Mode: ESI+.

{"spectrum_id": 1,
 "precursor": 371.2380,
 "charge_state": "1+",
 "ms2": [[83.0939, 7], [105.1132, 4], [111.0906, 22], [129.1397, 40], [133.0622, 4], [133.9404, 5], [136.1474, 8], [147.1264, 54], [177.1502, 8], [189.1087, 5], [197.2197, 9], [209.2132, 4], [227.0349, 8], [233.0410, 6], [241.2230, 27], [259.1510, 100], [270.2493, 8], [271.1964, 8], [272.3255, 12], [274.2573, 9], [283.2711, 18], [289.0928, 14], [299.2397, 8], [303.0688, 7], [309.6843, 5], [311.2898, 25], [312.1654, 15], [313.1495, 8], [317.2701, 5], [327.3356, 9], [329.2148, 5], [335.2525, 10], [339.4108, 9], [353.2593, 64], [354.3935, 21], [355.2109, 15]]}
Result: Neutral losses: C3H9N to 312.1654. Fragments with one fitting formula: 129.1397 C7H17N2+. Retention 4.2 min.

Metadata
Organism or sample type: Homo sapiens
Instrument: LTQ Orbitrap Velos
Run details: material: cells; strain: HEK293T; treatment: GFP plasmid; time: 48 h
Title: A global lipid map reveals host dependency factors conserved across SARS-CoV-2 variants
